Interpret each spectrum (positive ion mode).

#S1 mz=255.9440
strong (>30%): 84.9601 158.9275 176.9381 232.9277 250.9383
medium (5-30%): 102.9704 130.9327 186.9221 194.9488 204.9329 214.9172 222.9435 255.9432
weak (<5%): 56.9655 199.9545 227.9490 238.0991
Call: Reads as inorganic or metal-containing ion. Eluted at 3.1 min.

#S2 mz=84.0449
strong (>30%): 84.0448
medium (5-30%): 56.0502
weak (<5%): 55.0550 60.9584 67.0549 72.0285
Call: Likely formula C4H5NO ([M+H]+, ion C4H6NO+). A better scan would help confirm this. Eluted at 3.0 min.
Peak assignments: m/z 56.0502 C3H6N+ (CO lost); m/z 84.0448 C4H6NO+ precursor

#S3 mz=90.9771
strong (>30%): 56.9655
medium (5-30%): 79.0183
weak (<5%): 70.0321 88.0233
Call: Reads as inorganic or metal-containing ion. A better scan would help confirm this. Eluted at 3.1 min.

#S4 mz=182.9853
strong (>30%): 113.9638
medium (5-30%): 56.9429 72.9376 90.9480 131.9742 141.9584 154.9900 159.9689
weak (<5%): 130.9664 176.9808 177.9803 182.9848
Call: Reads as inorganic or metal-containing ion. Eluted at 3.1 min.

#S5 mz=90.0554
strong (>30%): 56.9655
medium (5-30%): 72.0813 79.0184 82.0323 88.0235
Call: Best ion formula, uncertain: C3H8NO2+. Some main peaks are unassigned, so the spectrum may be mixed. Eluted at 3.2 min.

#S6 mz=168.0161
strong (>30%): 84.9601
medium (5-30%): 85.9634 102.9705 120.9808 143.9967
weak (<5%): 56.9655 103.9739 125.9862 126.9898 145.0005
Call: Reads as inorganic or metal-containing ion. Eluted at 3.1 min.

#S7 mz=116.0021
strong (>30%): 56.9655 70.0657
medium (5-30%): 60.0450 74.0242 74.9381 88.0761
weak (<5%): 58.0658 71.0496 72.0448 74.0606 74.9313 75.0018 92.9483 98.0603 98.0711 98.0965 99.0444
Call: Formula: undetermined. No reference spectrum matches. Eluted at 3.0 min.

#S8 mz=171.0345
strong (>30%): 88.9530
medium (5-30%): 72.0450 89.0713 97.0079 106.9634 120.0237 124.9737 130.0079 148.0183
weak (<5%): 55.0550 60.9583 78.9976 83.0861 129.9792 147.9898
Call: Formula: undetermined. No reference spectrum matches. Eluted at 3.1 min.

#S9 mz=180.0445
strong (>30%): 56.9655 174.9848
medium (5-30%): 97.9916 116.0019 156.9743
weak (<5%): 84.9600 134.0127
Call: Likely calcium adduct ion: CaC6H10N3O+. Eluted at 3.1 min.

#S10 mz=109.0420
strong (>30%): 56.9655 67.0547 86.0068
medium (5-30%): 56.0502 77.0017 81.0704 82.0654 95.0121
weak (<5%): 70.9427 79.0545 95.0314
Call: Formula: undetermined. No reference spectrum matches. Eluted at 3.0 min.

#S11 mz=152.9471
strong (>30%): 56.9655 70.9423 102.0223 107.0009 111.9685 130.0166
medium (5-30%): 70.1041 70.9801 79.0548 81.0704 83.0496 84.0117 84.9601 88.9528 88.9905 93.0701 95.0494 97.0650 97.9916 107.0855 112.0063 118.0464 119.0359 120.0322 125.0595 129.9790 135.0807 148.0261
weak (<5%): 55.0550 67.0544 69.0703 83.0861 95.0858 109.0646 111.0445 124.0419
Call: Formula: undetermined. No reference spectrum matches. Eluted at 3.1 min.

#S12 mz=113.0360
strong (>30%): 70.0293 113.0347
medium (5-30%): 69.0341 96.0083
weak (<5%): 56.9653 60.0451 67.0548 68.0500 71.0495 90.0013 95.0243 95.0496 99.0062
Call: [M+H]+ of C4H4N2O2; best candidate, uncertain: Uracil, O=c1cc[nH]c(=O)[nH]1. Eluted at 3.0 min.
Peak assignments: m/z 70.0293 C3H4NO+ (HNCO lost); m/z 95.0243 C4H3N2O+ (H2O lost); m/z 96.0083 C4H2NO2+ (NH3 lost); m/z 113.0347 C4H5N2O2+ precursor
Candidates for C4H4N2O2 [M+H]+, with the chance of each: Uracil, O=c1cc[nH]c(=O)[nH]1, p=52%; something else, p=48%

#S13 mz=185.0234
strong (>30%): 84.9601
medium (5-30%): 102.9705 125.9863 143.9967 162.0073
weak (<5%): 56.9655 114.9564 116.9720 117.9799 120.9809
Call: Likely calcium adduct ion: CaC5H9N2O3+. Eluted at 3.0 min.

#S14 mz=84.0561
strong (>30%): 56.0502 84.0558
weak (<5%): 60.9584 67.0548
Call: Likely formula C3H5N3 ([M+H]+, ion C3H6N3+). Eluted at 3.2 min.

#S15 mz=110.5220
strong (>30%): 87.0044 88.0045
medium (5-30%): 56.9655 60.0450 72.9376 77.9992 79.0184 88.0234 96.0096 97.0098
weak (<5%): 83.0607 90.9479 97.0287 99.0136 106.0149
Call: Formula: undetermined. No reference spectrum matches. Eluted at 3.1 min.

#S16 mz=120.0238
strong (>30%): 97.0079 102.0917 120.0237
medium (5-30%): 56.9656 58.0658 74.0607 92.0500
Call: Formula: undetermined. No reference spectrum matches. Eluted at 3.1 min.

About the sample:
Mass spectrometer: Q Exactive Plus
Method: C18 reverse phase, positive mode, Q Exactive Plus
Setting: city: Oklahoma City
Material: backyard soil
State: OK
Extract: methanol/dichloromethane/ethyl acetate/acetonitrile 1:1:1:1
Study: Universtiy of Oklahoma USA soils 2019
MassIVE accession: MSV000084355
